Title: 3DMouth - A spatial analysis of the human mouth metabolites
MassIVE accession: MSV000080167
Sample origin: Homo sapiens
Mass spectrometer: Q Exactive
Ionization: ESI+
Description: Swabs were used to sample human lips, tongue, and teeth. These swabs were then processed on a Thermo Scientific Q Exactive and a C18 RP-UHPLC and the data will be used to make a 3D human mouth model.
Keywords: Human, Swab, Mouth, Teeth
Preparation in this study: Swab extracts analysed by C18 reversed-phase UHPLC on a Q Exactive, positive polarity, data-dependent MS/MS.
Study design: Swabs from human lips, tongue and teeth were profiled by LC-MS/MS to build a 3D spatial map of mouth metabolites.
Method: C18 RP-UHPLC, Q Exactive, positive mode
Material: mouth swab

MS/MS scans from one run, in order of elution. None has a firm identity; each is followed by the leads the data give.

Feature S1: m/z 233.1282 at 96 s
86.061:999[C4H8NO+] 101.061:172[C5H9O2+] 111.044:366[C6H7O2+] 114.093:269[C6H12NO+] 123.093:192[C7H11N2+] 129.056:177 130.088:155[C6H12NO2+] 149.071:557[C8H9N2O+] 155.071:339 171.068:318 173.081:572 205.137:162 215.118:361[C13H15N2O+] 217.107:349
Annotation?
Tentative composition C13H17N2O2+. Confidence 0.72.

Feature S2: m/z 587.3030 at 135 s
114.093:62[C6H12NO+] 145.075:21 155.072:24 158.117:130[C8H16NO2+] 173.083:10 305.100:32 305.147:999 306.151:189 345.159:11
Best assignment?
Ion C28H44N4NaO8+, likely [2M+Na]+ of C14H22N2O4; structure open. Class: Benzene and substituted derivatives. Another ion of the same compound would help confirm this. Confidence 0.88.

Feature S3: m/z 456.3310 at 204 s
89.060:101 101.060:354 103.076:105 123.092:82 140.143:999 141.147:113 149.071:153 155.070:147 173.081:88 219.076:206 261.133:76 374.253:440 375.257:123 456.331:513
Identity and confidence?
Small ions: 140.143 C9H18N+, 89.060 C4H9O2+. No confident formula. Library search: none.

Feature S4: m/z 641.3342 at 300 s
89.060:22[C4H9O2+] 103.076:30[C5H11O2+] 111.044:41[C6H7O2+] 114.092:16 123.092:39 129.055:14[C6H9O3+] 149.071:33 155.070:110 158.120:11 173.081:48 217.110:47 259.108:16 433.248:12[C21H37O9+] 641.336:999[C29H53O15+ (precursor)]
Identity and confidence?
Tentative composition C29H53O15+. Confidence 0.63.

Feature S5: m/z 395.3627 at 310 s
85.077:29 111.044:51[C6H7O2+] 113.108:48[C6H13N2+] 114.115:292 115.123:999[C6H15N2+] 116.127:72 123.092:30 149.071:96 155.070:218 173.081:55 179.000:36 271.026:31 377.089:43 395.363:715[C24H47N2O2+ (precursor)]
Best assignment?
Tentative composition C24H47N2O2+. Confidence 0.51.

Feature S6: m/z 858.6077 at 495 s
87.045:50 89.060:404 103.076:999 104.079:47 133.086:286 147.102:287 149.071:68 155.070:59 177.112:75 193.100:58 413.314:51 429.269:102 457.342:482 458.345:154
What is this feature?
Small ions: 89.060 C4H9O2+, 87.045 C4H7O2+. No confident formula. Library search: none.

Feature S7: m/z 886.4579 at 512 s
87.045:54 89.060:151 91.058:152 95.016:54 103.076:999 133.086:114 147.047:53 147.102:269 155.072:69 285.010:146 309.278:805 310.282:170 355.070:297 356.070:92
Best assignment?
Small ions: 89.060 C4H9O2+, 87.045 C4H7O2+. No confident formula. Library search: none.

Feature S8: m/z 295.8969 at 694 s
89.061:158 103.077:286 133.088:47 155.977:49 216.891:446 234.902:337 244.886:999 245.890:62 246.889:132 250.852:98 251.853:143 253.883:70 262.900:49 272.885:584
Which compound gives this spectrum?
Reads as inorganic or metal-containing ion. Confidence 0.80.
